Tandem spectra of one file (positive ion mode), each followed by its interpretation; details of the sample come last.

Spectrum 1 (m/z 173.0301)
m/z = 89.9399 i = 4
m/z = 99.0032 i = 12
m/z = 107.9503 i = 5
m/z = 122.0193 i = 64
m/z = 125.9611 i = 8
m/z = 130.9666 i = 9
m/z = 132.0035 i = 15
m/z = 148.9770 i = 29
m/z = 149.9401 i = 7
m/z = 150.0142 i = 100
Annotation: Likely inorganic or metal-containing ion. A better scan would help confirm this. Retention 3.0 min.

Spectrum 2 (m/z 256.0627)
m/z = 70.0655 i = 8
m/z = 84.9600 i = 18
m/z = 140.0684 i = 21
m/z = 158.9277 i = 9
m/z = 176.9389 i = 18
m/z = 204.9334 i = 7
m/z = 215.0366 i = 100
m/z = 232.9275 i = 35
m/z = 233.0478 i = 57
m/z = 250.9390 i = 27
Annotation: Small ions: 70.0655 C4H8N+. Retention 2.7 min.

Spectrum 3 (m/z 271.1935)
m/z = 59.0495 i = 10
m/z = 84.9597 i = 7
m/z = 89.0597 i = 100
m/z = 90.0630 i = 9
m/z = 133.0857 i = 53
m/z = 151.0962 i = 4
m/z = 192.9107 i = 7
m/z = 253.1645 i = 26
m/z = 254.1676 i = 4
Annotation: Small ions: 59.0495 C3H7O+. Retention 1.7 min.

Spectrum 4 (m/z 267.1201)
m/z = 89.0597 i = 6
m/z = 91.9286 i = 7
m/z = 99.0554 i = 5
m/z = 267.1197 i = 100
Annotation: Ion formula C12H20NaO5+; adduct and structure open. Another ion of the same compound would help confirm this. Retention 3.3 min.

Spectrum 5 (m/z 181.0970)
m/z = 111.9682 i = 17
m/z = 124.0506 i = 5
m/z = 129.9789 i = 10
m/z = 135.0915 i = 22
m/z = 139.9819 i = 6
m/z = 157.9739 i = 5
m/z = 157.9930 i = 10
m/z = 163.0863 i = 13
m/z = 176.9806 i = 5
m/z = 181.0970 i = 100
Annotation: Best ion formula, uncertain: C9H13N2O2+. A better scan would help confirm this. Retention 2.0 min.

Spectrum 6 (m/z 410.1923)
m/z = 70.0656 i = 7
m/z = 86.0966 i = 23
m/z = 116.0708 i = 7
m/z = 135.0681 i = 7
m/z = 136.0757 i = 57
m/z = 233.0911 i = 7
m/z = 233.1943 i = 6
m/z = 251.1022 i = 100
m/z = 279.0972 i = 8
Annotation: [M+H]+ of C19H27N3O7; a weak lead is Asp-Tyr-Ile, CCC(C)C(NC(=O)C(Cc1ccc(O)cc1)NC(=O)C(N)CC(=O)O)C(=O)O or something close to it. Class: Polypeptides. Retention 2.5 min.
Chance of each structure for C19H27N3O7 [M+H]+: 0.27 Asp-Tyr-Leu, CC(C)CC(NC(=O)C(Cc1ccc(O)cc1)NC(=O)C(N)CC(=O)O)C(=O)O; 0.17 Asp-Tyr-Ile, CCC(C)C(NC(=O)C(Cc1ccc(O)cc1)NC(=O)C(N)CC(=O)O)C(=O)O; 0.56 not listed
Fragment ions: 279.0972 C13H15N2O5+; 251.1022 C12H15N2O4+; 233.0911 C12H13N2O3+; 136.0757 C8H10NO+; 116.0708 C5H10NO2+; 86.0966 C5H12N+; 70.0656 C4H8N+

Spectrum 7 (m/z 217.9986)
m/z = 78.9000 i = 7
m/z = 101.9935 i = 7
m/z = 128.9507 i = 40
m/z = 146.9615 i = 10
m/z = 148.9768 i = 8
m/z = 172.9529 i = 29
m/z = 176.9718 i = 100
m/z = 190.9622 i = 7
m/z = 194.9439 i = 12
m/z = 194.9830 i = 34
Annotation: Likely inorganic or metal-containing ion. Retention 3.0 min.

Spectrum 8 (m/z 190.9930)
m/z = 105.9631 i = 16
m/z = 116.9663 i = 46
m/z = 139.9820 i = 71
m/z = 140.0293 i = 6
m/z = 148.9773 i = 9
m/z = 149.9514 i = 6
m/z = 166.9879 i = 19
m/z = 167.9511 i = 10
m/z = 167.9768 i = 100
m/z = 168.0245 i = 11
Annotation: Likely inorganic or metal-containing ion. Retention 2.2 min.

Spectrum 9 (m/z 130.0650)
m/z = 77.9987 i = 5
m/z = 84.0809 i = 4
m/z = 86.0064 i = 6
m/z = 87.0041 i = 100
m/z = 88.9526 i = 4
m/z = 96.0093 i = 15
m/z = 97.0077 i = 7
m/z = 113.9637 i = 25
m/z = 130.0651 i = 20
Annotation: Ion formula C9H8N+; adduct and structure open. May be an in-source fragment. Much of the strong signal is not assigned to this ion. Retention 3.1 min.

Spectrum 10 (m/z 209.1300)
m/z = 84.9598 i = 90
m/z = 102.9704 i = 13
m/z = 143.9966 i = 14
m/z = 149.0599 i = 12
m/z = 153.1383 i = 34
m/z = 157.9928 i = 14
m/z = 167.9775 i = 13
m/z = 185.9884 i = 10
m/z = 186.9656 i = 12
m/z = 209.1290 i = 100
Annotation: Small ions: 153.1383 C9H17N2+. Retention 2.7 min.

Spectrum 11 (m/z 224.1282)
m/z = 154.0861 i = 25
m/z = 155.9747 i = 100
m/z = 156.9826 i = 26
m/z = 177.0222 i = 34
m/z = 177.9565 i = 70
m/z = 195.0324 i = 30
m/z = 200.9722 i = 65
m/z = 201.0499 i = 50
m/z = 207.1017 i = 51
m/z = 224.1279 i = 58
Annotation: Best ion formula, uncertain: C12H18NO3+. Much of the strong signal is not assigned to this ion. Retention 2.3 min.

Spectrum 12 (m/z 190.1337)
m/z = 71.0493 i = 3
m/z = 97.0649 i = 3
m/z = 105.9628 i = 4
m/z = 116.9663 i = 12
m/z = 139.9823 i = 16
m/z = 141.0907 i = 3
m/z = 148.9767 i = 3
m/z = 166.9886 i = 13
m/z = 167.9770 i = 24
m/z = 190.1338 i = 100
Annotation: No confident match or formula. Retention 2.0 min.

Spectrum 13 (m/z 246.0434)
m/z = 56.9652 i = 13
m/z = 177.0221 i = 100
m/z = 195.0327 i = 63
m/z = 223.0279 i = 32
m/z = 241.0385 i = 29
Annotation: Probably not a sample metabolite as such: calcium adduct ion, CaC11H12NO3+. Retention 2.3 min.

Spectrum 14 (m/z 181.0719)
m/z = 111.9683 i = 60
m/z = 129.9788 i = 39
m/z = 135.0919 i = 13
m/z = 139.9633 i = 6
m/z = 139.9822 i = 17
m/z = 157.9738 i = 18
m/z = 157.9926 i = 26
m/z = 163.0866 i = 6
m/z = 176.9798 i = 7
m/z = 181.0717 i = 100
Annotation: Best ion formula, uncertain: C7H9N4O2+. This spectrum alone may not be enough to confirm it. Much of the strong signal is not assigned to this ion. Retention 2.0 min.

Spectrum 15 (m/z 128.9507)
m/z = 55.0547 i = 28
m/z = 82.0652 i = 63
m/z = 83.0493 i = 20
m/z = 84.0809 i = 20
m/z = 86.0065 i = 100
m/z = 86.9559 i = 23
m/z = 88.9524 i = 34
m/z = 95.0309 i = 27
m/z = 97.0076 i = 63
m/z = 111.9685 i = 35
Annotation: Not annotated. Retention 2.8 min.

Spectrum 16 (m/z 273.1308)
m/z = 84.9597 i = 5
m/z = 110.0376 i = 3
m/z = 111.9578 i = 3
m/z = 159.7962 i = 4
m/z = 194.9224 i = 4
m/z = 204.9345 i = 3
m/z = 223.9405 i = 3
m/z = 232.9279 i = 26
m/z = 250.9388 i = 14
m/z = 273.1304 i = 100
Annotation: Likely inorganic or metal-containing ion. Retention 2.4 min.

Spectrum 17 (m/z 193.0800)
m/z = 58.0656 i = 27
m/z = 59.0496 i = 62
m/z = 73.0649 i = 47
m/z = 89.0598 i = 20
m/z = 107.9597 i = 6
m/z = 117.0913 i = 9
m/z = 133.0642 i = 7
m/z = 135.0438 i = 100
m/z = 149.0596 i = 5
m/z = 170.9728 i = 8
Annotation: Small ions: 89.0598 C4H9O2+. Retention 2.2 min.

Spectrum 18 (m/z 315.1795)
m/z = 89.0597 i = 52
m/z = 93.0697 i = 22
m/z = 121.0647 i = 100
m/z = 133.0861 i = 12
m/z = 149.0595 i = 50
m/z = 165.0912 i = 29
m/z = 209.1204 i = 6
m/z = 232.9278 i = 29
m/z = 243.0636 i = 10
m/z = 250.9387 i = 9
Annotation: [M+H]+ of C16H26O6, probably 2-[2-[2-[2-(2-phenoxyethoxy)ethoxy]ethoxy]ethoxy]ethanol, OCCOCCOCCOCCOCCOc1ccccc1. Class: Phenol ethers. Retention 3.8 min.
Chance of each structure for C16H26O6 [M+H]+: 0.71 2-[2-[2-[2-(2-phenoxyethoxy)ethoxy]ethoxy]ethoxy]ethanol, OCCOCCOCCOCCOCCOc1ccccc1; 0.29 not listed
Fragment ions: 165.0912 C10H13O2+ (*CCOCCOc1ccccc1); 149.0595 C9H9O2+; 133.0861 C6H13O3+ (*CCOCCOCCO); 121.0647 C8H9O+ (*CCOc1ccccc1); 93.0697 C7H9+; 89.0597 C4H9O2+ (*CCOCCO)

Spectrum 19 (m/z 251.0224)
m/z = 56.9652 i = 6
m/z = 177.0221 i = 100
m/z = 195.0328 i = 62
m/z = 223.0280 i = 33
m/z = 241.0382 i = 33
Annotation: Probably not a sample metabolite as such: calcium adduct ion, CaC10H11O5+. Retention 2.3 min.

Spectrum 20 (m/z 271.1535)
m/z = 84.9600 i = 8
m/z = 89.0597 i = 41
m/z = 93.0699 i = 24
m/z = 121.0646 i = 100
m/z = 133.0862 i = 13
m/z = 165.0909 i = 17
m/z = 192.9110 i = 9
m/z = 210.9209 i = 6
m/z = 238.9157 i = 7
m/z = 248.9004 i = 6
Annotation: [M+H]+ of C14H22O5, probably 2-[2-[2-(2-phenoxyethoxy)ethoxy]ethoxy]ethanol, OCCOCCOCCOCCOc1ccccc1. Class: Phenol ethers. Retention 3.6 min.
Chance of each structure for C14H22O5 [M+H]+: 0.75 2-[2-[2-(2-phenoxyethoxy)ethoxy]ethoxy]ethanol, OCCOCCOCCOCCOc1ccccc1; 0.25 not listed
Fragment ions: 165.0909 C10H13O2+ (*CCOCCOc1ccccc1); 133.0862 C6H13O3+ (*CCOCCOCCO); 121.0646 C8H9O+ (*CCOc1ccccc1); 93.0699 C7H9+; 89.0597 C4H9O2+ (*CCOCCO)

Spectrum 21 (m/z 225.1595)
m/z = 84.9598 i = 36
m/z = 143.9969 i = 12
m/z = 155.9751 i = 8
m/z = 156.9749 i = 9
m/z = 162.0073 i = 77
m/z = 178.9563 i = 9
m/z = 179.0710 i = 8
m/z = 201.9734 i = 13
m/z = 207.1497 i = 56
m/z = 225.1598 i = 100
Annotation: Ion C12H21N2O2+, likely [M+H]+ of C12H20N2O2; structure open. Retention 2.4 min.

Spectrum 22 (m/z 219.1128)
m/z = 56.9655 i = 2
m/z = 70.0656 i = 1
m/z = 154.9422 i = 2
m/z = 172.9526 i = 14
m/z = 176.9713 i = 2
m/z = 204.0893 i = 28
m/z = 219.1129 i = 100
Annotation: Ion C12H15N2O2+, likely [M+H]+ of C12H14N2O2; structure open. Retention 2.4 min.
Chance of each structure for C12H14N2O2 [M+H]+: 0.22 Quazodine, CCc1ncnc2cc(OC)c(OC)cc12; 0.03 4-(4,5-dimethyl-1H-imidazol-2-yl)-2-methoxyphenol, COc1cc(-c2nc(C)c(C)[nH]2)ccc1O; 0.75 not listed
Fragment ions: 219.1129 precursor; 204.0893 C11H12N2O2+•; 70.0656 C4H8N+

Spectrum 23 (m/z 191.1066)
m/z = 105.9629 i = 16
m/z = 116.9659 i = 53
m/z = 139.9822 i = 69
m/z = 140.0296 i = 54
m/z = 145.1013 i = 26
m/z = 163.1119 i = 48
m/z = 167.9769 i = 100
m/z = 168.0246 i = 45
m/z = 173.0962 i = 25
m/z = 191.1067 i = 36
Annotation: Best ion formula, uncertain: C12H15O2+. May be an in-source fragment. Much of the strong signal is not assigned to this ion. Retention 3.5 min.

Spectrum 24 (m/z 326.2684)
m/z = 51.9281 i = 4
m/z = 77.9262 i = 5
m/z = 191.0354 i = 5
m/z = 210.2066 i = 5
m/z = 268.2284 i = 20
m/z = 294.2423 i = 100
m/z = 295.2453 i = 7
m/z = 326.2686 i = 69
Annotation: Ion C19H36NO3+, likely [M+H]+ of C19H35NO3; structure open. Retention 4.0 min.
Fragment ions: 326.2686 precursor; 294.2423 C18H32NO2+ (CH4O lost)

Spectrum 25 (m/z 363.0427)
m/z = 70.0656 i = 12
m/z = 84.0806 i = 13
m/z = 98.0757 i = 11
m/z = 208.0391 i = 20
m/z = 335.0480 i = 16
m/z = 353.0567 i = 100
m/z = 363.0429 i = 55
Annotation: Losses from the precursor: CO to 335.0480. Small ions: 84.0806 C5H10N+, 70.0656 C4H8N+. Retention 2.3 min.

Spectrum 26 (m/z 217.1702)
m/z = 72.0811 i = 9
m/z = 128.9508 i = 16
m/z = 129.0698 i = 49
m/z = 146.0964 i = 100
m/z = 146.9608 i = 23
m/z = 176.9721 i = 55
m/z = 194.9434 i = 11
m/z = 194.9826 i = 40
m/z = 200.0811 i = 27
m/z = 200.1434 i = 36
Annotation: Best ion formula, uncertain: C14H21N2+. Retention 2.6 min.
Fragment ions: 200.1434 C14H18N+ (NH3 lost); 146.0964 C10H12N+ (C4H9N lost); 129.0698 C10H9+ (C4H12N2 lost); 72.0811 C4H10N+

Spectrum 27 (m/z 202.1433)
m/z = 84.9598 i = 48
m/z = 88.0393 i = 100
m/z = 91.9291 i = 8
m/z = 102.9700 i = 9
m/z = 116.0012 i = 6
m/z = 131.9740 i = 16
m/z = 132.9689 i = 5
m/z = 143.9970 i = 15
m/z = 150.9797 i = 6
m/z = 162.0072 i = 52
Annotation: Ion C10H20NO3+, likely [M+H]+ of C10H19NO3; structure open. Much of the strong signal is not assigned to this ion. Retention 2.3 min.

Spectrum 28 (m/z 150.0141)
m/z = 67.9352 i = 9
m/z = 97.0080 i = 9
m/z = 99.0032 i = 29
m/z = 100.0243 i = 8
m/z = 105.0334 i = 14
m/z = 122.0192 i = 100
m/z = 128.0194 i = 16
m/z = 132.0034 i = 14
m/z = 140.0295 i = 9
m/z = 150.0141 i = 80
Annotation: Probably not a sample metabolite as such: magnesium adduct ion, MgC4H7O3Na+. Retention 3.5 min.

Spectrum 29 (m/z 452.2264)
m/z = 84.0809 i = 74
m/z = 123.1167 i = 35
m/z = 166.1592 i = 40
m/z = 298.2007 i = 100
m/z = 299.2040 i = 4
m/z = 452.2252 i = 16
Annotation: Tentatively COC(=O)CCC(=O)OCCN1C(C)(C)CC(OC(=O)CCC(=O)OC)CC1(C)C (C21H35NO8, [M+Na]+). Retention 3.1 min.
Chance of each structure for C21H35NO8 [M+Na]+: 0.52 COC(=O)CCC(=O)OCCN1C(C)(C)CC(OC(=O)CCC(=O)OC)CC1(C)C; 0.48 not listed
Fragment ions: 452.2252 precursor; 298.2007 C16H28NO4+; 166.1592 C11H20N+; 123.1167 C9H15+; 84.0809 C5H10N+

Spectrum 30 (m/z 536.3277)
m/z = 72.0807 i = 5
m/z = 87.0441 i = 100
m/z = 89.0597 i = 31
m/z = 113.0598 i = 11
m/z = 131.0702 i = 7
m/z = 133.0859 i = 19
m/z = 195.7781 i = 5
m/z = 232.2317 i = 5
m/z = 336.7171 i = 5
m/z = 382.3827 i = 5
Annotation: Ion C22H50NO13+, likely [M+NH4]+ of C22H46O13; structure open. Retention 2.7 min.
Fragment ions: 133.0859 C6H13O3+; 131.0702 C6H11O3+; 113.0598 C6H9O2+; 89.0597 C4H9O2+; 87.0441 C4H7O2+

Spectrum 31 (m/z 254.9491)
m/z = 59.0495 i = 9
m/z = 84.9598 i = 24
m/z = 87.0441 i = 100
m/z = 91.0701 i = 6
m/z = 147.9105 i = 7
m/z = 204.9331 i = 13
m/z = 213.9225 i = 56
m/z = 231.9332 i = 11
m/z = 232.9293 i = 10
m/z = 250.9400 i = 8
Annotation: Likely inorganic or metal-containing ion. Retention 1.9 min.

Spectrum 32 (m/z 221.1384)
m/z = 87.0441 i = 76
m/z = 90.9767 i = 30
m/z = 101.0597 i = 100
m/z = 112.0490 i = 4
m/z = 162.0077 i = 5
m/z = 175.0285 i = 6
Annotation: Best ion formula, uncertain: C10H21O5+. Retention 2.6 min.
Chance of each structure for C10H20O5 [M+H]+: 0.11 methyl 4-[2-(2-methoxyethoxy)ethoxy]butanoate, COCCOCCOCCCC(=O)OC; 0.05 2-[2-(2-ethoxyethoxy)ethoxy]ethyl acetate, CCOCCOCCOCCOC(C)=O; 0.84 not listed
Fragment ions: 101.0597 C5H9O2+; 87.0441 C4H7O2+

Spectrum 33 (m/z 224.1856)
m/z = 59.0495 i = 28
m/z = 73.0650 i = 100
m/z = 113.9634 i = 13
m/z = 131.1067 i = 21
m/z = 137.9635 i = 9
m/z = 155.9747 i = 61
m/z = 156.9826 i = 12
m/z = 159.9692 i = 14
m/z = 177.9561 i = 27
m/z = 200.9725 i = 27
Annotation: Ion C10H26NO4+, likely [M+NH4]+ of C10H22O4; structure open. Much of the strong signal is not assigned to this ion. Retention 2.8 min.

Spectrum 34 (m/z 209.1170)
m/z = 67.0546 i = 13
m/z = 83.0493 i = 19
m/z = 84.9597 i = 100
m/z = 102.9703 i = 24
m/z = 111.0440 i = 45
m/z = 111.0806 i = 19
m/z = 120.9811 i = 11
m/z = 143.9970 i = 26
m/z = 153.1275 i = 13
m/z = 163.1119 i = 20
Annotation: Ion formula C12H17O3+; adduct and structure open. May be an in-source fragment. Much of the strong signal is not assigned to this ion. Retention 3.5 min.

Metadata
Species: Homo sapiens
Acquired on: Q Exactive
Preparation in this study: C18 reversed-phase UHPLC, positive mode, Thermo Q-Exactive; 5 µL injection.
Time: waking
Method: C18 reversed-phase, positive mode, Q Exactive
Study: SEED - - part 1 Jan 2018
Tags: SEED, Human
